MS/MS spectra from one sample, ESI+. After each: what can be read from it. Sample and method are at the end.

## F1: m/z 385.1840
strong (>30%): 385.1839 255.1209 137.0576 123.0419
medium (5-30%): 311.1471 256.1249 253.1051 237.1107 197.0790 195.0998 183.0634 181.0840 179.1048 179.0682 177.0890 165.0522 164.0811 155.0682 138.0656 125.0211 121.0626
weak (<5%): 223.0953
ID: Ion formula probably C17H30NaO8+. It comes off at 9.6 min.
Peaks: 121.0626 C6H10NaO+; 123.0419 C5H8NaO2+; 125.0211 C4H6NaO3+; 137.0576 C6H10NaO2+; 155.0682 C6H12NaO3+; 165.0522 C7H10NaO3+; 177.0890 C9H14NaO2+; 179.0682 C8H12NaO3+; 179.1048 C9H16NaO2+; 181.0840 C8H14NaO3+; 183.0634 C7H12NaO4+; 195.0998 C9H16NaO3+; 197.0790 C8H14NaO4+; 223.0953 C10H16NaO4+; 237.1107 C11H18NaO4+; 253.1051 C11H18NaO5+; 255.1209 C11H20NaO5+; 311.1471 C14H24NaO6+ loss of C3H6O2; 385.1839 C17H30NaO8+ (precursor)

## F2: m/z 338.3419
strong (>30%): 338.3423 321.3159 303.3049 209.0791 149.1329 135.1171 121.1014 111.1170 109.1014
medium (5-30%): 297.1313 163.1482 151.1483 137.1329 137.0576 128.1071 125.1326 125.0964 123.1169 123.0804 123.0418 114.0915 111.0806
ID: Tentatively the lipid FA 22:1 amide (C22H43NO, [M+H]+). It comes off at 8.2 min.
Peaks: 109.1014 C8H13+; 111.0806 C7H11O+; 111.1170 C8H15+; 114.0915 C6H12NO+; 121.1014 C9H13+; 123.0804 C8H11O+; 123.1169 C9H15+; 125.0964 C8H13O+; 125.1326 C9H17+; 128.1071 C7H14NO+; 135.1171 C10H15+; 137.1329 C10H17+; 149.1329 C11H17+; 151.1483 C11H19+; 163.1482 C12H19+; 303.3049 C22H39+ loss of H2O + NH3; 321.3159 C22H41O+ loss of NH3; 338.3423 C22H44NO+ (precursor)

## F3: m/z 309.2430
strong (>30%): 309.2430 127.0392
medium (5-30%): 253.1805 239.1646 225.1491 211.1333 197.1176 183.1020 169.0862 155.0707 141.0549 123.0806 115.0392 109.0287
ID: C19H33O3+; most likely C19H32O3 as [M+H]+. No structure assigned. It comes off at 7.0 min.
Peaks: 109.0287 C6H5O2+; 115.0392 C5H7O3+; 123.0806 C8H11O+; 127.0392 C6H7O3+; 141.0549 C7H9O3+; 155.0707 C8H11O3+; 169.0862 C9H13O3+; 183.1020 C10H15O3+; 197.1176 C11H17O3+; 211.1333 C12H19O3+ loss of C7H14; 225.1491 C13H21O3+ loss of C6H12; 239.1646 C14H23O3+ loss of C5H10; 253.1805 C15H25O3+ loss of C4H8; 309.2430 C19H33O3+ (precursor)

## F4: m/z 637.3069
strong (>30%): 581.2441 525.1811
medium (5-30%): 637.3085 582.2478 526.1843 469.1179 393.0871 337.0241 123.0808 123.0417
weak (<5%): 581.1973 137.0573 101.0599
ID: Neutral losses: C4H8 to 581.2441. Fragments with one fitting formula: 123.0808 C8H11O+. Ranked ion formulas (unconfirmed): C27H50NaO15+ (97% of fragment height). It comes off at 8.4 min.

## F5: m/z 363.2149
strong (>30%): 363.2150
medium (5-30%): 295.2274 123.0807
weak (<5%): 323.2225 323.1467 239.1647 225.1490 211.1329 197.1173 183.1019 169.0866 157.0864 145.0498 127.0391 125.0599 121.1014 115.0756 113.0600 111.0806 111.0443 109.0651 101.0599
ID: Ion formula probably C19H32NaO5+. Another ion of the same compound would help confirm this. It comes off at 6.8 min.
Peaks: 101.0599 C5H9O2+; 109.0651 C7H9O+; 111.0443 C6H7O2+; 111.0806 C7H11O+; 113.0600 C6H9O2+; 115.0756 C6H11O2+; 121.1014 C9H13+; 123.0807 C8H11O+; 125.0599 C7H9O2+; 127.0391 C6H7O3+; 145.0498 C6H9O4+; 157.0864 C8H13O3+; 169.0866 C9H13O3+; 183.1019 C10H15O3+; 197.1173 C11H17O3+; 211.1329 C12H19O3+; 225.1490 C13H21O3+; 239.1647 C14H23O3+; 295.2274 C18H31O3+ loss of CHNaO2; 323.2225 C19H31O4+ loss of HNaO; 363.2150 C19H32NaO5+ (precursor)

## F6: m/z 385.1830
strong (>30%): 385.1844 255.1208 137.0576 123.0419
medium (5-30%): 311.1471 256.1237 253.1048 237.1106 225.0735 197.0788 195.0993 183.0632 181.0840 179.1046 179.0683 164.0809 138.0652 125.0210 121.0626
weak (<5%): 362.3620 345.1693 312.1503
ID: Ion formula probably C17H30NaO8+. It comes off at 9.8 min.
Peaks: 121.0626 C6H10NaO+; 123.0419 C5H8NaO2+; 125.0210 C4H6NaO3+; 137.0576 C6H10NaO2+; 179.0683 C8H12NaO3+; 179.1046 C9H16NaO2+; 181.0840 C8H14NaO3+; 183.0632 C7H12NaO4+; 195.0993 C9H16NaO3+; 197.0788 C8H14NaO4+; 225.0735 C9H14NaO5+; 237.1106 C11H18NaO4+; 253.1048 C11H18NaO5+; 255.1208 C11H20NaO5+; 311.1471 C14H24NaO6+ loss of C3H6O2; 385.1844 C17H30NaO8+ (precursor)

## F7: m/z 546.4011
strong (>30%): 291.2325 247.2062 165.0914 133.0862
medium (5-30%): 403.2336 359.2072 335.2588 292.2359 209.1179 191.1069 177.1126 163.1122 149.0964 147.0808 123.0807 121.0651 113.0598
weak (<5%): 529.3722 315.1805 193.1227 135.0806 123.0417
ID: [M+NH4]+ of C29H52O8; a weak lead is CCCCCCCCCc1ccc(OCCOCCOCCOCCOCCOCCOCCO)cc1 or something close to it. It comes off at 7.8 min.
Chance of each structure for C29H52O8 [M+NH4]+: 0.21 CCCCCCCCCc1ccc(OCCOCCOCCOCCOCCOCCOCCO)cc1; 0.17 CCCCCCC(C)(C)c1ccc(OCCOCCOCCOCCOCCOCCOCCO)cc1; 0.62 none of these
Peaks: 113.0598 C6H9O2+; 121.0651 C8H9O+; 123.0807 C8H11O+; 135.0806 C9H11O+; 147.0808 C10H11O+; 149.0964 C10H13O+; 163.1122 C11H15O+; 165.0914 C10H13O2+; 191.1069 C12H15O2+; 193.1227 C12H17O2+; 209.1179 C12H17O3+; 247.2062 C17H27O+; 291.2325 C19H31O2+; 315.1805 C16H27O6+; 359.2072 C18H31O7+; 403.2336 C20H35O8+; 529.3722 C29H53O8+ loss of NH3

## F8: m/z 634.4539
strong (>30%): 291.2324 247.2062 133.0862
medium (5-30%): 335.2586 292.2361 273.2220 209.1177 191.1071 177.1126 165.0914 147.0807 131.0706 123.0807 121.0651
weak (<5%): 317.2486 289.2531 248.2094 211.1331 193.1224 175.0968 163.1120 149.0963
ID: [M+NH4]+ of C33H60O10; best candidate, uncertain: Nonoxynol-9, CCCCCCCCCc1ccc(OCCOCCOCCOCCOCCOCCOCCOCCOCCO)cc1. Likely class: Phenol ethers. It comes off at 7.7 min.
Chance of each structure for C33H60O10 [M+NH4]+: 0.52 Nonoxynol-9, CCCCCCCCCc1ccc(OCCOCCOCCOCCOCCOCCOCCOCCOCCO)cc1; 0.07 CCC(C)CCC(CC)c1ccc(OCCOCCOCCOCCOCCOCCOCCOCCOCCO)cc1; 0.06 CCC(C)CC(C)(CC)c1ccc(OCCOCCOCCOCCOCCOCCOCCOCCOCCO)cc1; 0.05 CCCCCCC(C)(C)c1ccc(OCCOCCOCCOCCOCCOCCOCCOCCOCCO)cc1; 0.30 none of these
Peaks: 121.0651 C8H9O+; 123.0807 C8H11O+; 131.0706 C6H11O3+; 133.0862 C6H13O3+; 147.0807 C10H11O+; 149.0963 C10H13O+; 163.1120 C11H15O+; 165.0914 C10H13O2+; 177.1126 C8H17O4+; 191.1071 C12H15O2+; 193.1224 C12H17O2+; 209.1177 C12H17O3+; 247.2062 C17H27O+; 273.2220 C19H29O+; 289.2531 C20H33O+; 291.2324 C19H31O2+; 335.2586 C21H35O3+

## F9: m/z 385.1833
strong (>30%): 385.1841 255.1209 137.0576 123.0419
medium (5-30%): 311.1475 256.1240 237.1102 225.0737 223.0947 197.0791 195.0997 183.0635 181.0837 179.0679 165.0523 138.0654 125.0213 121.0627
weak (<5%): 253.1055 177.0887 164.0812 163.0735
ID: Ion formula probably C17H30NaO8+. It comes off at 9.9 min.
Peaks: 121.0627 C6H10NaO+; 123.0419 C5H8NaO2+; 125.0213 C4H6NaO3+; 137.0576 C6H10NaO2+; 163.0735 C8H12NaO2+; 165.0523 C7H10NaO3+; 177.0887 C9H14NaO2+; 179.0679 C8H12NaO3+; 181.0837 C8H14NaO3+; 183.0635 C7H12NaO4+; 195.0997 C9H16NaO3+; 197.0791 C8H14NaO4+; 223.0947 C10H16NaO4+; 225.0737 C9H14NaO5+; 237.1102 C11H18NaO4+; 253.1055 C11H18NaO5+; 255.1209 C11H20NaO5+; 385.1841 C17H30NaO8+ (precursor)

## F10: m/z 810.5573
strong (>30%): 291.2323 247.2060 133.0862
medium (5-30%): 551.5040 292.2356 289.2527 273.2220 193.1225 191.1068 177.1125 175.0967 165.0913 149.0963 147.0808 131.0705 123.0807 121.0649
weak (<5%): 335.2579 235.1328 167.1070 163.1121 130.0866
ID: [M+NH4]+ of C41H76O14; a weak lead is CCCCCCCCCc1ccc(OCCOCCOCCOCCOCCOCCOCCOCCOCCOCCOCCOCCOCCO)cc1 or something close to it. It comes off at 7.6 min.
Chance of each structure for C41H76O14 [M+NH4]+: 0.38 CCCCCCCCCc1ccc(OCCOCCOCCOCCOCCOCCOCCOCCOCCOCCOCCOCCOCCO)cc1; 0.06 CCC(C)CCC(CC)c1ccc(OCCOCCOCCOCCOCCOCCOCCOCCOCCOCCOCCOCCOCCO)cc1; 0.05 CCCCCCC(C)(C)c1ccc(OCCOCCOCCOCCOCCOCCOCCOCCOCCOCCOCCOCCOCCO)cc1; 0.04 CCCCCC(C)(CC)c1ccc(OCCOCCOCCOCCOCCOCCOCCOCCOCCOCCOCCOCCOCCO)cc1; 0.47 none of these
Peaks: 121.0649 C8H9O+; 123.0807 C8H11O+; 131.0705 C6H11O3+; 133.0862 C6H13O3+; 147.0808 C10H11O+; 149.0963 C10H13O+; 165.0913 C10H13O2+; 175.0967 C8H15O4+; 177.1125 C8H17O4+; 191.1068 C12H15O2+; 193.1225 C12H17O2+; 235.1328 C14H19O3+; 247.2060 C17H27O+; 273.2220 C19H29O+; 289.2527 C20H33O+; 291.2323 C19H31O2+; 551.5040 C35H67O4+

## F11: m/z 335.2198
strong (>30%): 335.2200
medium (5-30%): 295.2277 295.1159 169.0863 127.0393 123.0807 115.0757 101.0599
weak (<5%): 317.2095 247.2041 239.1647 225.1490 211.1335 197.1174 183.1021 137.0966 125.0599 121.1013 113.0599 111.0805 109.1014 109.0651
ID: C18H32NaO4+; most likely C18H32O4 as [M+Na]+. No structure assigned. It comes off at 6.5 min.
Peaks: 101.0599 C5H9O2+; 109.0651 C7H9O+; 109.1014 C8H13+; 111.0805 C7H11O+; 113.0599 C6H9O2+; 115.0757 C6H11O2+; 121.1013 C9H13+; 123.0807 C8H11O+; 125.0599 C7H9O2+; 127.0393 C6H7O3+; 137.0966 C9H13O+; 169.0863 C9H13O3+; 183.1021 C10H15O3+; 197.1174 C11H17O3+; 211.1335 C12H19O3+; 225.1490 C13H21O3+; 239.1647 C14H23O3+ loss of C4H9NaO; 247.2041 C15H28NaO+ loss of C3H4O3; 295.2277 C18H31O3+ loss of HNaO; 317.2095 C18H30NaO3+ loss of H2O; 335.2200 C18H32NaO4+ (precursor)

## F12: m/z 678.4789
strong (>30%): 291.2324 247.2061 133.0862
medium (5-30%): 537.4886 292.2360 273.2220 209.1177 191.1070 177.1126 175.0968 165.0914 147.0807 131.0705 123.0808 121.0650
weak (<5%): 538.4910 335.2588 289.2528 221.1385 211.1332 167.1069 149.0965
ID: [M+NH4]+ of C35H64O11; a weak lead is CCCCCCCCCc1ccc(OCCOCCOCCOCCOCCOCCOCCOCCOCCOCCO)cc1 or something close to it. It comes off at 7.6 min.
Chance of each structure for C35H64O11 [M+NH4]+: 0.20 CCCCCCCCCc1ccc(OCCOCCOCCOCCOCCOCCOCCOCCOCCOCCO)cc1; 0.03 CCCCCC(C)(CC)c1ccc(OCCOCCOCCOCCOCCOCCOCCOCCOCCOCCO)cc1; 0.77 none of these
Peaks: 121.0650 C8H9O+; 123.0808 C8H11O+; 131.0705 C6H11O3+; 133.0862 C6H13O3+; 147.0807 C10H11O+; 149.0965 C10H13O+; 165.0914 C10H13O2+; 175.0968 C8H15O4+; 177.1126 C8H17O4+; 191.1070 C12H15O2+; 209.1177 C12H17O3+; 211.1332 C12H19O3+; 247.2061 C17H27O+; 273.2220 C19H29O+; 289.2528 C20H33O+; 291.2324 C19H31O2+; 335.2588 C21H35O3+; 537.4886 C34H65O4+

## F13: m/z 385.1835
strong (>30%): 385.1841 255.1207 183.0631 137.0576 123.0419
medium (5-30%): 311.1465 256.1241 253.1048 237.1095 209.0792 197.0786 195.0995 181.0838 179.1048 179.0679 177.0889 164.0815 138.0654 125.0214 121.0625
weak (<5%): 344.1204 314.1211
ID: Ion formula probably C17H30NaO8+. It comes off at 9.5 min.
Peaks: 121.0625 C6H10NaO+; 123.0419 C5H8NaO2+; 125.0214 C4H6NaO3+; 137.0576 C6H10NaO2+; 177.0889 C9H14NaO2+; 179.0679 C8H12NaO3+; 179.1048 C9H16NaO2+; 181.0838 C8H14NaO3+; 183.0631 C7H12NaO4+; 195.0995 C9H16NaO3+; 197.0786 C8H14NaO4+; 209.0792 C9H14NaO4+; 237.1095 C11H18NaO4+; 253.1048 C11H18NaO5+; 255.1207 C11H20NaO5+; 311.1465 C14H24NaO6+ loss of C3H6O2; 385.1841 C17H30NaO8+ (precursor)

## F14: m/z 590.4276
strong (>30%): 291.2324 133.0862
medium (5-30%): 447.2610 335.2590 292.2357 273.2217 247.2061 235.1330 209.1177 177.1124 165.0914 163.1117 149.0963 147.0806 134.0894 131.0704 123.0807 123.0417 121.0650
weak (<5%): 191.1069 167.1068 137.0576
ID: [M+NH4]+ of C31H56O9; a weak lead is CCCCCCCCCc1ccc(OCCOCCOCCOCCOCCOCCOCCOCCO)cc1 or something close to it. It comes off at 7.8 min.
Chance of each structure for C31H56O9 [M+NH4]+: 0.32 CCCCCCCCCc1ccc(OCCOCCOCCOCCOCCOCCOCCOCCO)cc1; 0.06 CCCCCCC(C)(C)c1ccc(OCCOCCOCCOCCOCCOCCOCCOCCO)cc1; 0.04 CCC(C)CCC(CC)c1ccc(OCCOCCOCCOCCOCCOCCOCCOCCO)cc1; 0.04 CCCCC(CCCC)c1ccc(OCCOCCOCCOCCOCCOCCOCCOCCO)cc1; 0.03 CCCCCC(C)(CC)c1ccc(OCCOCCOCCOCCOCCOCCOCCOCCO)cc1; 0.51 none of these
Peaks: 121.0650 C8H9O+; 123.0807 C8H11O+; 131.0704 C6H11O3+; 147.0806 C10H11O+; 149.0963 C10H13O+; 163.1117 C11H15O+; 165.0914 C10H13O2+; 167.1068 C10H15O2+; 191.1069 C12H15O2+; 209.1177 C12H17O3+; 235.1330 C14H19O3+; 247.2061 C17H27O+; 273.2217 C19H29O+; 291.2324 C19H31O2+; 447.2610 C22H39O9+

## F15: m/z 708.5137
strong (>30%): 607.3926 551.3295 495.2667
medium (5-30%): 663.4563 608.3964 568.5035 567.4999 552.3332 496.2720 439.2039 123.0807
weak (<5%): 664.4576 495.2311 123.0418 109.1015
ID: Neutral losses: C2H7N to 663.4563. Fragments with one fitting formula: 123.0807 C8H11O+. It comes off at 8.5 min.

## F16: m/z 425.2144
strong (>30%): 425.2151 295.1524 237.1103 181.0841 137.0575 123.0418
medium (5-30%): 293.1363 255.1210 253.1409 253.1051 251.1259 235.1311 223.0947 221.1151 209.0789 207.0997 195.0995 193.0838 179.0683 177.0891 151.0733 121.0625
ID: C20H34NaO8+; most likely C20H34O8 as [M+Na]+. No structure assigned. It comes off at 10.1 min.
Peaks: 121.0625 C6H10NaO+; 123.0418 C5H8NaO2+; 137.0575 C6H10NaO2+; 151.0733 C7H12NaO2+; 177.0891 C9H14NaO2+; 179.0683 C8H12NaO3+; 181.0841 C8H14NaO3+; 193.0838 C9H14NaO3+; 195.0995 C9H16NaO3+; 207.0997 C10H16NaO3+; 209.0789 C9H14NaO4+; 221.1151 C11H18NaO3+; 223.0947 C10H16NaO4+; 235.1311 C12H20NaO3+; 237.1103 C11H18NaO4+; 251.1259 C12H20NaO4+; 253.1051 C11H18NaO5+; 253.1409 C12H22NaO4+; 255.1210 C11H20NaO5+; 293.1363 C14H22NaO5+; 425.2151 C20H34NaO8+ (precursor)

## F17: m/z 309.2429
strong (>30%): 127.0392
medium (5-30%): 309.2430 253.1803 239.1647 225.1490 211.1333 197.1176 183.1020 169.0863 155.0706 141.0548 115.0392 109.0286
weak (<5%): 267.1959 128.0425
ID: C19H33O3+; most likely C19H32O3 as [M+H]+. No structure assigned. It comes off at 6.9 min.
Peaks: 109.0286 C6H5O2+; 115.0392 C5H7O3+; 127.0392 C6H7O3+; 141.0548 C7H9O3+; 155.0706 C8H11O3+; 169.0863 C9H13O3+; 183.1020 C10H15O3+; 197.1176 C11H17O3+; 211.1333 C12H19O3+ loss of C7H14; 225.1490 C13H21O3+ loss of C6H12; 239.1647 C14H23O3+ loss of C5H10; 253.1803 C15H25O3+ loss of C4H8; 309.2430 C19H33O3+ (precursor)

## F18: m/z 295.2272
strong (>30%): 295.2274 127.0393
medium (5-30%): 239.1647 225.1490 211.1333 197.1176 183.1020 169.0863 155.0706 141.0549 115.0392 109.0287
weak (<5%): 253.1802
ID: C18H31O3+; most likely C18H30O3 as [M+H]+. No structure assigned. It comes off at 6.5 min.
Peaks: 109.0287 C6H5O2+; 115.0392 C5H7O3+; 127.0393 C6H7O3+; 141.0549 C7H9O3+; 155.0706 C8H11O3+; 169.0863 C9H13O3+; 183.1020 C10H15O3+; 197.1176 C11H17O3+ loss of C7H14; 211.1333 C12H19O3+ loss of C6H12; 225.1490 C13H21O3+ loss of C5H10; 239.1647 C14H23O3+ loss of C4H8; 295.2274 C18H31O3+ (precursor)

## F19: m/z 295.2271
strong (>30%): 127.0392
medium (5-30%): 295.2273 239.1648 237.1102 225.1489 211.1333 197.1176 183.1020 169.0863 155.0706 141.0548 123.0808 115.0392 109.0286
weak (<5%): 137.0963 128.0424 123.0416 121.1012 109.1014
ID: C18H31O3+; most likely C18H30O3 as [M+H]+. No structure assigned. It comes off at 6.6 min.
Peaks: 109.0286 C6H5O2+; 109.1014 C8H13+; 115.0392 C5H7O3+; 123.0808 C8H11O+; 127.0392 C6H7O3+; 141.0548 C7H9O3+; 155.0706 C8H11O3+; 169.0863 C9H13O3+; 183.1020 C10H15O3+; 197.1176 C11H17O3+ loss of C7H14; 211.1333 C12H19O3+ loss of C6H12; 225.1489 C13H21O3+ loss of C5H10; 239.1648 C14H23O3+ loss of C4H8; 295.2273 C18H31O3+ (precursor)

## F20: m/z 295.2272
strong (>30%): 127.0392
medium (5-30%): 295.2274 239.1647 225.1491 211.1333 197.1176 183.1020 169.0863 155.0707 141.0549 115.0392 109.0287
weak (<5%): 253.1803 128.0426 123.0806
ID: C18H31O3+; most likely C18H30O3 as [M+H]+. No structure assigned. It comes off at 6.8 min.
Peaks: 109.0287 C6H5O2+; 115.0392 C5H7O3+; 127.0392 C6H7O3+; 141.0549 C7H9O3+; 155.0707 C8H11O3+; 169.0863 C9H13O3+; 183.1020 C10H15O3+; 197.1176 C11H17O3+ loss of C7H14; 211.1333 C12H19O3+ loss of C6H12; 225.1491 C13H21O3+ loss of C5H10; 239.1647 C14H23O3+ loss of C4H8; 253.1803 C15H25O3+ loss of C3H6; 295.2274 C18H31O3+ (precursor)

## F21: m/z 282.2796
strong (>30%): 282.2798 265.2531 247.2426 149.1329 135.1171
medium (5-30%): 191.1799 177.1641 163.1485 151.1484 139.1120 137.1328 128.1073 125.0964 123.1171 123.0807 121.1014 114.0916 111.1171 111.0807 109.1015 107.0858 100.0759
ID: Tentatively the lipid FA 18:1 amide (C18H35NO, [M+H]+). It comes off at 8.2 min.
Peaks: 100.0759 C5H10NO+; 107.0858 C8H11+; 109.1015 C8H13+; 111.0807 C7H11O+; 111.1171 C8H15+; 114.0916 C6H12NO+; 121.1014 C9H13+; 123.0807 C8H11O+; 123.1171 C9H15+; 125.0964 C8H13O+; 128.1073 C7H14NO+; 135.1171 C10H15+; 137.1328 C10H17+; 139.1120 C9H15O+; 149.1329 C11H17+; 151.1484 C11H19+; 247.2426 C18H31+ loss of H2O + NH3; 265.2531 C18H33O+ loss of NH3; 282.2798 C18H36NO+ (precursor)

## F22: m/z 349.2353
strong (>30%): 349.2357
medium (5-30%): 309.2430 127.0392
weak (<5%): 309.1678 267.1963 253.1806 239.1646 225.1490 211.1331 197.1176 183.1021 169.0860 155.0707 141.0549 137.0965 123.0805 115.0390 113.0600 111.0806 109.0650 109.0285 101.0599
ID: Ion formula probably C19H34NaO4+. Another ion of the same compound would help confirm this. It comes off at 6.9 min.
Peaks: 101.0599 C5H9O2+; 109.0285 C6H5O2+; 109.0650 C7H9O+; 111.0806 C7H11O+; 113.0600 C6H9O2+; 115.0390 C5H7O3+; 123.0805 C8H11O+; 127.0392 C6H7O3+; 137.0965 C9H13O+; 141.0549 C7H9O3+; 155.0707 C8H11O3+; 169.0860 C9H13O3+; 183.1021 C10H15O3+; 197.1176 C11H17O3+; 211.1331 C12H19O3+; 225.1490 C13H21O3+; 239.1646 C14H23O3+; 253.1806 C15H25O3+ loss of C4H9NaO; 267.1963 C16H27O3+ loss of C3H7NaO; 309.2430 C19H33O3+ loss of HNaO; 349.2357 C19H34NaO4+ (precursor)

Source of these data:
Species: Streptomyces sp.
Acquired on: Q Exactive
Preparation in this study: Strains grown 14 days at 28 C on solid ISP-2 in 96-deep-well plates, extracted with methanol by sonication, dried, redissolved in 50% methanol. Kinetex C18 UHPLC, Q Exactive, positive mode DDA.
Sample metadata: material: culture extract; extract: methanol; time: 14 days; medium: ISP-2 agar; method: C18 reversed phase, positive mode DDA, Q Exactive
Title: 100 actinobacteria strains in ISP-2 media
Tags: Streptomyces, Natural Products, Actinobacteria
